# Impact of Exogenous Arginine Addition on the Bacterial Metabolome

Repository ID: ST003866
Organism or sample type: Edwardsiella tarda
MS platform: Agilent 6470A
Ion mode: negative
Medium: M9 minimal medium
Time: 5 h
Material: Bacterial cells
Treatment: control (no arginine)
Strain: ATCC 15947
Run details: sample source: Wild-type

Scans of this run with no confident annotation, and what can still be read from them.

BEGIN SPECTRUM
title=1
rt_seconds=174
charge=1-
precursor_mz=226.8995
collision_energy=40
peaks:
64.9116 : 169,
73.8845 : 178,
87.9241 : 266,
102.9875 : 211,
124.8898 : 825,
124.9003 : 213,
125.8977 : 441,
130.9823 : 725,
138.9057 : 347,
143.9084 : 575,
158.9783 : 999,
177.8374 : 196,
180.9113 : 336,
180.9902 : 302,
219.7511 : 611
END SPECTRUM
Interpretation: Reads as inorganic or metal-containing ion. The spectrum may be mixed.

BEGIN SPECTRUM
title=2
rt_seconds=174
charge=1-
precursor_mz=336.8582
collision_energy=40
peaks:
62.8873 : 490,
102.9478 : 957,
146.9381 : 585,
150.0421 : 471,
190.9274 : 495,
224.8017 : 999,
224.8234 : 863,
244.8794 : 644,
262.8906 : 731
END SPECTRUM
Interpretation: Reads as inorganic or metal-containing ion. The spectrum may be mixed.

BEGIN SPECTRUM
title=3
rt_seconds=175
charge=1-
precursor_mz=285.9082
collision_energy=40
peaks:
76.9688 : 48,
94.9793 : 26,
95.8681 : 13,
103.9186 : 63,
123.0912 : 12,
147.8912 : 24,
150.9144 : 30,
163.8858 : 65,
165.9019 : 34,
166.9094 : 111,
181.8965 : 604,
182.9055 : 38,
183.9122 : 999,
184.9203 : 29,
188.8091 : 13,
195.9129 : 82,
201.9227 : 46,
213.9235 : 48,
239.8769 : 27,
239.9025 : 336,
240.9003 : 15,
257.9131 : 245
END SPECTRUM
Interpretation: Reads as inorganic or metal-containing ion.

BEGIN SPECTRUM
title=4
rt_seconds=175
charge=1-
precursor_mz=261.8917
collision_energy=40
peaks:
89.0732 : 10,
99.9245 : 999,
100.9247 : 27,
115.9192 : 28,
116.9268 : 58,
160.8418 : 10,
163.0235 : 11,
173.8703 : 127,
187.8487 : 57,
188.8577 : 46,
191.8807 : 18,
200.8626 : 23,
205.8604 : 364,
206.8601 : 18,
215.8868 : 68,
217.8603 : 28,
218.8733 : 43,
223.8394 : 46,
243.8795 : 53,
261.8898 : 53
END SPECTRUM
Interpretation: Reads as inorganic or metal-containing ion. The spectrum may be mixed.

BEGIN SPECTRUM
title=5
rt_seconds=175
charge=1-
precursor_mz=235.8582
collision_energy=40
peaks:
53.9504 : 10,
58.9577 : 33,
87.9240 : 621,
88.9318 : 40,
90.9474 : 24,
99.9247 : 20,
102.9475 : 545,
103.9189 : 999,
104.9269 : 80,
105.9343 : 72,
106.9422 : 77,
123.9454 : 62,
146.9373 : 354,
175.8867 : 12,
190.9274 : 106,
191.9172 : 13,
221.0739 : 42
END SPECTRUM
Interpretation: Reads as inorganic or metal-containing ion. The spectrum may be mixed.

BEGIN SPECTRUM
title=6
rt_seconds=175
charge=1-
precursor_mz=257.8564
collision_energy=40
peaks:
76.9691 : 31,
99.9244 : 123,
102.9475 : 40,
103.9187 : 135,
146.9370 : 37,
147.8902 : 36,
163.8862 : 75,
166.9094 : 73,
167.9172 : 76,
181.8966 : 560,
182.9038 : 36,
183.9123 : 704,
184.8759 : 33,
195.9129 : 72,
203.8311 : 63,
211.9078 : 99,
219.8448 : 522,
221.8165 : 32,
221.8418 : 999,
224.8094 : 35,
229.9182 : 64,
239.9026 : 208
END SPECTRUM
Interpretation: Reads as inorganic or metal-containing ion. The spectrum may be mixed.

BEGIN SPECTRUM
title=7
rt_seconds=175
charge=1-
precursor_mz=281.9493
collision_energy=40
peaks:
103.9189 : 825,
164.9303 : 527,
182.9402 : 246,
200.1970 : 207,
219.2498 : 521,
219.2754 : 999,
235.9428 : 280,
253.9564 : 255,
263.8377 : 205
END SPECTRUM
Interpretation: Reads as inorganic or metal-containing ion.

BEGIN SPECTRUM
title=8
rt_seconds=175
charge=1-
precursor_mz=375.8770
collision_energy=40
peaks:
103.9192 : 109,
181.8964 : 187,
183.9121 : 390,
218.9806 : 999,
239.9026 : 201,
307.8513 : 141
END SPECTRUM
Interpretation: Reads as inorganic or metal-containing ion. The spectrum may be mixed.
